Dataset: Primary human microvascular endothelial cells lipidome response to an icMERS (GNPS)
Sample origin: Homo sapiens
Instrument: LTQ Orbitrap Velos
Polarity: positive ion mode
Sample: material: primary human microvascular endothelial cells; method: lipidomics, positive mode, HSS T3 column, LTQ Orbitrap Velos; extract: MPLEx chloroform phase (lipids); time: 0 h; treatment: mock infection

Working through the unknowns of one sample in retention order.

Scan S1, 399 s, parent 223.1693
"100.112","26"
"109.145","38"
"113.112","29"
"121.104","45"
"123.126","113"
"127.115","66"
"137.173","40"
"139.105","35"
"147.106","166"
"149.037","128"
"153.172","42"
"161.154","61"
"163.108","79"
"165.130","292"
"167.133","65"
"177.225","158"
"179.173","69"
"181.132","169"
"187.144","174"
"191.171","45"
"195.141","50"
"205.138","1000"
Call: Ion formula C14H23O2+; adduct and structure open. A better scan would help confirm this. Much of the strong signal is not assigned to this ion.

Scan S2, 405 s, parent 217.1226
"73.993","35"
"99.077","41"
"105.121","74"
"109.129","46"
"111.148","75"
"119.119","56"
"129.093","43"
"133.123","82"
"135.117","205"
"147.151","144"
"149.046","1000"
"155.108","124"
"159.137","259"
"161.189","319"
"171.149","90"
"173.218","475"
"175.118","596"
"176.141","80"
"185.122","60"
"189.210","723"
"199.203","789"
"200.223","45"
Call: Best ion formula, uncertain: C14H17O2+. A better scan would help confirm this. Much of the strong signal is not assigned to this ion.

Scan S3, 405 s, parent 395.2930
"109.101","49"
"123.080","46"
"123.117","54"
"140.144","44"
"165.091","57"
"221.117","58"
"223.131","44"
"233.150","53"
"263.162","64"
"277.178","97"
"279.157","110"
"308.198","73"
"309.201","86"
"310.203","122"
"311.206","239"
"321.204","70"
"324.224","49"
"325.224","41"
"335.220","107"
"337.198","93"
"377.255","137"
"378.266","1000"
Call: Neutral losses: NH3 to 378.266. Small ions: 123.117 C9H15+. Formula: undetermined. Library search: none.

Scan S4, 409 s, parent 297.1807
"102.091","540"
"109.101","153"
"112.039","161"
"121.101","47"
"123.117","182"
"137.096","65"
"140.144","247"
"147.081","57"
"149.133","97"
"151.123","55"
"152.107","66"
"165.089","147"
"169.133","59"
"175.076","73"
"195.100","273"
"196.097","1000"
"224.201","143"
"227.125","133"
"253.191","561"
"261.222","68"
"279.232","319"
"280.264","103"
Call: Neutral losses: CO2 to 253.191. Best ion formula, uncertain: C15H25N2O4+. A better scan would help confirm this.

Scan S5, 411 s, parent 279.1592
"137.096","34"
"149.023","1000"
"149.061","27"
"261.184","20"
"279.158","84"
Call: Likely formula C16H22O4 ([M+H]+, ion C16H23O4+). Class: Benzene and substituted derivatives.
Candidates for C16H22O4 [M+H]+, with the chance of each: Dibutyl phthalate, CCCCOC(=O)c1ccccc1C(=O)OCCCC: 30%; Diisobutyl phthalate, CC(C)COC(=O)c1ccccc1C(=O)OCC(C)C: 7%; MEHP, CCCCC(CC)COC(=O)c1ccccc1C(=O)O: 5%; none of these: 58%

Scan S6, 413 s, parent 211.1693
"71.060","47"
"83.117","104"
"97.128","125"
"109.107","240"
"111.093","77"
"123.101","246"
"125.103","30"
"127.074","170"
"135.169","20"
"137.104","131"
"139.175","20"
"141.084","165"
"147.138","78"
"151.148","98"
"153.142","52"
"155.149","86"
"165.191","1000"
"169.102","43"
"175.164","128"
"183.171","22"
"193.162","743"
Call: Best ion formula, uncertain: C13H23O2+. Much of the strong signal is not assigned to this ion.

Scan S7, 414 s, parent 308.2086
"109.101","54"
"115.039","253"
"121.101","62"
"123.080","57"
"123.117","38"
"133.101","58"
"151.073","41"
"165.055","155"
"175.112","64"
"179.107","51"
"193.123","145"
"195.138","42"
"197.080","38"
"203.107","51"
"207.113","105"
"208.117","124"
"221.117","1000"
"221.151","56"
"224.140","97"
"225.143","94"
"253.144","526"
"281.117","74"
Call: Small ions: 133.101 C10H13+, 121.101 C9H13+, 109.101 C8H13+. Formula: undetermined. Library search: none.

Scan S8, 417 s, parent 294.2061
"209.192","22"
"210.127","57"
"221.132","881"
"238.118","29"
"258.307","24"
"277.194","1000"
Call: Best ion formula, uncertain: C17H28NO3+. A better scan would help confirm this. Much of the strong signal is not assigned to this ion.

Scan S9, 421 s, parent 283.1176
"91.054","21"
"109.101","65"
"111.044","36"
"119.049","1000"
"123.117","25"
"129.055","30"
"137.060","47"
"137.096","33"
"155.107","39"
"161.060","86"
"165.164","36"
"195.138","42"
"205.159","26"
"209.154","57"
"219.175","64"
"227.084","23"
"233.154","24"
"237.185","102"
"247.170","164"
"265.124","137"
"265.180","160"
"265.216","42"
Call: Likely formula C14H18O6 ([M+H]+, ion C14H19O6+).

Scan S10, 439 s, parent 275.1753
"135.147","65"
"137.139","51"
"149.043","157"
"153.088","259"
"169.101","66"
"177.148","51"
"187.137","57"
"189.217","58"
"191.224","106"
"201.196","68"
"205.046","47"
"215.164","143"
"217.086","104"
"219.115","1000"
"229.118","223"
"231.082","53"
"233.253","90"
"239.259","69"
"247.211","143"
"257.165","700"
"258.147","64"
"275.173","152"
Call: Neutral losses: H2O to 257.165. Best ion formula, uncertain: C16H23N2O2+.

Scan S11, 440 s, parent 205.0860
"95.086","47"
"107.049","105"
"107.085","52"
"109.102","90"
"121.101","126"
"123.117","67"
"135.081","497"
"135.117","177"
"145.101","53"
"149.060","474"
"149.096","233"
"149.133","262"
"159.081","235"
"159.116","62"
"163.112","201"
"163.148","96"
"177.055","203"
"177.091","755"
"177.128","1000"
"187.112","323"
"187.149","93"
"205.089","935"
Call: Neutral losses: CO to 177.091, C2H4 to 177.055, CH2O2 to 159.081. Best ion formula, uncertain: C12H13O3+.

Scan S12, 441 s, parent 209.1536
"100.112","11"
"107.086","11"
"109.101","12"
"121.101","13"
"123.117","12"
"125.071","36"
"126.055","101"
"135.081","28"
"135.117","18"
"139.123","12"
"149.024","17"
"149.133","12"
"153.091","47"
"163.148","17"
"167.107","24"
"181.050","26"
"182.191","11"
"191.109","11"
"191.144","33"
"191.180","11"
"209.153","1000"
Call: Neutral losses: H2O to 191.144, C3H6 to 167.107, CH2O2 to 163.148, C4H8 to 153.091. Likely formula C13H20O2 ([M+H]+, ion C13H21O2+).

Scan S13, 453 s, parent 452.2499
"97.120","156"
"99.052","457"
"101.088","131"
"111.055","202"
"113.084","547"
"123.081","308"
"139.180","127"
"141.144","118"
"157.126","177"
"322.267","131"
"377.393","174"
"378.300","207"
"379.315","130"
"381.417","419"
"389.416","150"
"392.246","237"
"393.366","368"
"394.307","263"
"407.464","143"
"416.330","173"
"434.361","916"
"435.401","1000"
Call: Small ions: 123.081 C8H11O+, 111.055 C5H7N2O+. Formula: undetermined. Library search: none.

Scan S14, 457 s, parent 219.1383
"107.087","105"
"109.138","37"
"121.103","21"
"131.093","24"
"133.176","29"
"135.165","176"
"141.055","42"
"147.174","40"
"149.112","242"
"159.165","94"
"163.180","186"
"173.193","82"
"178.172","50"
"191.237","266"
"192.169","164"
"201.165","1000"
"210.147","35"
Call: Ion formula C14H19O2+; adduct and structure open. A better scan would help confirm this. Much of the strong signal is not assigned to this ion.

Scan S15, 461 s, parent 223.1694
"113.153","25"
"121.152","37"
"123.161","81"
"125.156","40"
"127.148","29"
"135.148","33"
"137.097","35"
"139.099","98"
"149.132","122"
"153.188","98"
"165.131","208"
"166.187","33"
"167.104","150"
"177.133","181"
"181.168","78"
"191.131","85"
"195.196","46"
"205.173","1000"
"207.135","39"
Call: Ion formula C14H23O2+; adduct and structure open. A better scan would help confirm this. Much of the strong signal is not assigned to this ion.

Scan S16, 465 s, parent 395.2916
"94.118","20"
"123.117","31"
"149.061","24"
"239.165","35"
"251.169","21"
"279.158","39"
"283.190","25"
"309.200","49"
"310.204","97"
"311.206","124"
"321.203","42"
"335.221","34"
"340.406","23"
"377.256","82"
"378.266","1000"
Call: Neutral losses: NH3 to 378.266. Candidate ion formulas, none certain: C22H39N2O4+ (46% of fragment height). Top candidate: [M+H]+ of C22H38N2O4. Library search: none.

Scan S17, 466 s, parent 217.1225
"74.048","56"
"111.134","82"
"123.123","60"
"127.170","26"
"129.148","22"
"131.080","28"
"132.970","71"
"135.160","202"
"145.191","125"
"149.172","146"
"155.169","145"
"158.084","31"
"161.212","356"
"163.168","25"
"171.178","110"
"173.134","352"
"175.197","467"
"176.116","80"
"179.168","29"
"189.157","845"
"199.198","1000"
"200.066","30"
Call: Ion formula C14H17O2+; adduct and structure open. A better scan would help confirm this. Much of the strong signal is not assigned to this ion.

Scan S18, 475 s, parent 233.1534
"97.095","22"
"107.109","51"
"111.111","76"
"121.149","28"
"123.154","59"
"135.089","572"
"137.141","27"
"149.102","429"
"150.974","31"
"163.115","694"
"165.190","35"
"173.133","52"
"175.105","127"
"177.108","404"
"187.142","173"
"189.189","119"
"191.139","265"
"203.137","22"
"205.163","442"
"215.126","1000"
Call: Ion formula C15H21O2+; adduct and structure open. A better scan would help confirm this. Much of the strong signal is not assigned to this ion.

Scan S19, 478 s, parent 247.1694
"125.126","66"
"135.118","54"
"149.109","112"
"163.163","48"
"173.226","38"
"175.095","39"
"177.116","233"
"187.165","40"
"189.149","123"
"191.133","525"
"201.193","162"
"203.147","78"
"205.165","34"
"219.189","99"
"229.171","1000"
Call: Ion formula C16H23O2+; adduct and structure open. A better scan would help confirm this. Much of the strong signal is not assigned to this ion.

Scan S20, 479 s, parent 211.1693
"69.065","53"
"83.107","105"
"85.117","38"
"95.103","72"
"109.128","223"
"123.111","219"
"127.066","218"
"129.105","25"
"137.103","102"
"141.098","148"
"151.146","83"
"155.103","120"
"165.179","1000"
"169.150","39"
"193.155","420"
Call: Ion formula C13H23O2+; adduct and structure open. A better scan would help confirm this. Much of the strong signal is not assigned to this ion.

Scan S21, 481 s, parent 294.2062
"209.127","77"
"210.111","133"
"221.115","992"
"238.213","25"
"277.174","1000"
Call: Best ion formula, uncertain: C17H28NO3+.

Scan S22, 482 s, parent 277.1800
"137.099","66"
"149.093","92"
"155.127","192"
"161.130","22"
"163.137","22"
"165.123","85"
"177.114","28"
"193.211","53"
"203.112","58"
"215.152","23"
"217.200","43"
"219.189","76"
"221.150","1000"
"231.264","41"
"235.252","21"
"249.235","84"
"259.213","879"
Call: Ion formula C17H25O3+; adduct and structure open. A better scan would help confirm this. Much of the strong signal is not assigned to this ion.
